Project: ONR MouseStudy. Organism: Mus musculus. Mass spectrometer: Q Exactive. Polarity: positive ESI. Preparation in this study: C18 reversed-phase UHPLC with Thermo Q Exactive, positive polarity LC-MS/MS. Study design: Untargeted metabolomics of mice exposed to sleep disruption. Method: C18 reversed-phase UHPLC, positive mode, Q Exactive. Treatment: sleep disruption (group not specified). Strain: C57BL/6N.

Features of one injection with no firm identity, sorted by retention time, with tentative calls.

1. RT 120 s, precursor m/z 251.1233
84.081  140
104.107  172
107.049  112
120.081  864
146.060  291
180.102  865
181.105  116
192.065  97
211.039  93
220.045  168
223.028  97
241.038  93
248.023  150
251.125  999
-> Small ions: 104.107 C5H14NO+, 84.081 C5H10N+. Often a marker: 104.107 (choline), 84.081 (lysine or pipecolate immonium); isomers are possible.

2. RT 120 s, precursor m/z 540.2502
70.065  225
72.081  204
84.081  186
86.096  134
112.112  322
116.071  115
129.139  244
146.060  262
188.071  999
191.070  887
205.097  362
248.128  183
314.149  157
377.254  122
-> Small ions: 129.139 C7H17N2+, 116.071 C5H10NO2+, 112.112 C7H14N+, 86.096 C5H12N+, 84.081 C5H10N+, 72.081 C4H10N+, 70.065 C4H8N+. Often a marker: 84.081 (lysine or pipecolate immonium), 70.065 (proline immonium); isomers are possible.

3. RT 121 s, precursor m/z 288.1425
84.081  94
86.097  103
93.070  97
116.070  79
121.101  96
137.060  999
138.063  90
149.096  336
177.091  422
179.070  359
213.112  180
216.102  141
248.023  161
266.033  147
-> Tentative composition C13H22NO6+.
Peaks: 84.081 = C5H10N+ | 86.097 = C5H12N+ | 93.070 = C7H9+ loss of C6H13NO6 | 116.070 = C5H10NO2+ loss of C8H12O4 | 121.101 = C9H13+ loss of C4H9NO6 | 137.060 = C8H9O2+ loss of C5H13NO4 | 149.096 = C10H13O+ loss of C3H9NO5 | 177.091 = C11H13O2+ loss of C2H9NO4 | 179.070 = C10H11O3+ loss of C3H11NO3 | 213.112 = C11H17O4+ loss of C2H5NO2 | 216.102 = C13H14NO2+ loss of H8O4

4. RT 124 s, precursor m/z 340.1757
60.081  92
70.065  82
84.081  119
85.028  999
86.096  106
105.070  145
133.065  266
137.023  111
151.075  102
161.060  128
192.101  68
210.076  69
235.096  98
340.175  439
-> A weak lead: CAR 10:4;O2, C17H25NO6, [M+H]+.
Peaks: 60.081 = C3H10N+ | 70.065 = C4H8N+ | 84.081 = C5H10N+ | 85.028 = C4H5O2+ | 86.096 = C5H12N+ | 105.070 = C8H9+ | 133.065 = C9H9O+ | 137.023 = C7H5O3+ | 151.075 = C9H11O2+ loss of C8H15NO4 | 161.060 = C10H9O2+ loss of C7H17NO4 | 192.101 = C11H14NO2+ loss of C6H12O4 | 210.076 = C10H12NO4+ loss of C7H14O2 | 235.096 = C13H15O4+ loss of C4H11NO2 | 340.175 = precursor

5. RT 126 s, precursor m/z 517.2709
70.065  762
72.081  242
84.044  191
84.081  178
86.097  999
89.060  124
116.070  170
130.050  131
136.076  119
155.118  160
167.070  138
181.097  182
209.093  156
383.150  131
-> Candidate ion formulas, none certain: C19H41N4O12+ 0.26. Small ions: 130.050 C5H8NO3+, 116.070 C5H10NO2+, 89.060 C4H9O2+, 86.097 C5H12N+, 84.081 C5H10N+, 84.044 C4H6NO+, 72.081 C4H10N+, 70.065 C4H8N+. Often a marker: 86.097 (leucine or isoleucine immonium), 84.081 (lysine or pipecolate immonium), 84.044 (glutamate or glutamine fragment); isomers are possible.

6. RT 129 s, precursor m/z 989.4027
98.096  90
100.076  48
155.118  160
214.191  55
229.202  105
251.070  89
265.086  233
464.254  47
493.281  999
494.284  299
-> Small ions: 155.118 C8H15N2O+, 98.096 C6H12N+.

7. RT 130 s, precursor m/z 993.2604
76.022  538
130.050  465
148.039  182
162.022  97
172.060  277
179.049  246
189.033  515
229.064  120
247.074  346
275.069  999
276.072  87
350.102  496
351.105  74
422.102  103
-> C40H49N8O18S2+; most likely C20H24N4O9S as [2M+H]+. No structure assigned. Likely class: Carboxylic acids and derivatives. This ion alone may not settle the call.
Peaks: 76.022 = C2H6NS+ | 130.050 = C5H8NO3+ | 162.022 = C5H8NO3S+ | 172.060 = C7H10NO4+

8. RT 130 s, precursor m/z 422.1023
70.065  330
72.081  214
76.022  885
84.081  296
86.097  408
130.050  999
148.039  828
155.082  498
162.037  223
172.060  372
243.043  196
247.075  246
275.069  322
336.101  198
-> Candidate ion formulas, none certain: C18H20N3O7S+ 0.17. Neutral losses: C3H2O3 to 336.101. Small ions: 155.082 C7H11N2O2+, 130.050 C5H8NO3+, 86.097 C5H12N+, 84.081 C5H10N+, 72.081 C4H10N+, 70.065 C4H8N+. Often a marker: 86.097 (leucine or isoleucine immonium), 84.081 (lysine or pipecolate immonium), 70.065 (proline immonium); isomers are possible.

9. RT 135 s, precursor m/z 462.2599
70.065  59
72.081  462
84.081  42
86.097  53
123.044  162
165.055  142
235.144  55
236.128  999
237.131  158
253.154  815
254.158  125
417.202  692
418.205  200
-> Tentative composition C24H36N3O6+.
Peaks: 70.065 = C4H8N+ | 72.081 = C4H10N+ | 84.081 = C5H10N+ | 86.097 = C5H12N+ | 123.044 = C7H7O2+ | 165.055 = C9H9O3+ | 235.144 = C13H19N2O2+ | 236.128 = C13H18NO3+ | 253.154 = C13H21N2O3+ | 417.202 = C22H29N2O6+ loss of C2H7N

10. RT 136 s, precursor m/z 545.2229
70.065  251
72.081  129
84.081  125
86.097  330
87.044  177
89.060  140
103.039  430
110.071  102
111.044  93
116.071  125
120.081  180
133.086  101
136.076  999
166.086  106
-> C26H33N4O9+; most likely C26H32N4O9 as [M+H]+. No structure assigned. Likely class: Polypeptides.
Peaks: 70.065 = C4H8N+ | 72.081 = C4H10N+ | 84.081 = C5H10N+ | 86.097 = C5H12N+ | 87.044 = C4H7O2+ | 89.060 = C4H9O2+ | 103.039 = C4H7O3+ | 110.071 = C5H8N3+ | 111.044 = C6H7O2+ | 116.071 = C5H10NO2+ | 120.081 = C8H10N+ | 133.086 = C6H13O3+ | 136.076 = C8H10NO+ | 166.086 = C9H12NO2+
Chance of each structure for C26H32N4O9 [M+H]+: NC(CCC(=O)O)C(=O)NC(CO)C(=O)NC(Cc1ccc(O)cc1)C(=O)NC(Cc1ccccc1)C(=O)O (in silico), p=0.22 | none of these, p=0.78

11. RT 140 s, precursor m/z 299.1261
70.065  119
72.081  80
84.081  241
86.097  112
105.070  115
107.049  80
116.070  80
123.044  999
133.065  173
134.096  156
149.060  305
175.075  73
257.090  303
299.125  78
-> Small ions: 134.096 C9H12N+, 116.070 C5H10NO2+, 107.049 C7H7O+, 105.070 C8H9+, 86.097 C5H12N+, 84.081 C5H10N+, 72.081 C4H10N+, 70.065 C4H8N+. Often a marker: 84.081 (lysine or pipecolate immonium); isomers are possible.

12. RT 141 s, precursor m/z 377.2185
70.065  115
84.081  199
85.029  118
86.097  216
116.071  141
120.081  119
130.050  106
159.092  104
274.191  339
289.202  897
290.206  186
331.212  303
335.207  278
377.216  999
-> Candidate ion formulas, none certain: C19H29N4O4+ 0.62. Top candidate: [M+H]+ of C19H28N4O4. Under C19H29N4O4+: fragments: 335.207 C17H27N4O3+, 331.212 C18H27N4O2+, 289.202 C16H25N4O+, 274.191 C16H24N3O+, 159.092 C10H11N2+, 130.050 C5H8NO3+, 120.081 C8H10N+, 116.071 C5H10NO2+, 86.097 C5H12N+, 85.029 C4H5O2+, 84.081 C5H10N+, 70.065 C4H8N+. Neutral losses: C2H2O to 335.207, CH2O2 to 331.212.

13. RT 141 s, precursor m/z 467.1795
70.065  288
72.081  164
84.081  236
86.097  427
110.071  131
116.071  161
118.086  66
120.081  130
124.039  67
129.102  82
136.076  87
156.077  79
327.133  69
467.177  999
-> Small ions: 129.102 C6H13N2O+, 120.081 C8H10N+, 118.086 C5H12NO2+, 116.071 C5H10NO2+, 110.071 C5H8N3+, 86.097 C5H12N+, 84.081 C5H10N+, 72.081 C4H10N+, 70.065 C4H8N+. Often a marker: 120.081 (phenylalanine immonium), 110.071 (histidine immonium), 86.097 (leucine or isoleucine immonium); isomers are possible.

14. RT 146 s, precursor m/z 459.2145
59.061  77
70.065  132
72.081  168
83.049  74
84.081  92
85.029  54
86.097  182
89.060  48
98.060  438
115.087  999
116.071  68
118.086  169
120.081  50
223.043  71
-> Candidate ion formulas, none certain: C21H35N2O7S+ 0.11. Small ions: 118.086 C5H12NO2+, 116.071 C5H10NO2+, 115.087 C5H11N2O+, 98.060 C5H8NO+, 86.097 C5H12N+, 85.029 C4H5O2+, 84.081 C5H10N+, 83.049 C5H7O+, 72.081 C4H10N+, 70.065 C4H8N+, 59.061 C2H7N2+. Often a marker: 86.097 (leucine or isoleucine immonium); isomers are possible.

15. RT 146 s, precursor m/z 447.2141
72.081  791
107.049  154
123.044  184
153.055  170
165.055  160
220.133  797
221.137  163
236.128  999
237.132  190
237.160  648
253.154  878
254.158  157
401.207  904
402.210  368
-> Small ions: 153.055 C8H9O3+, 72.081 C4H10N+.
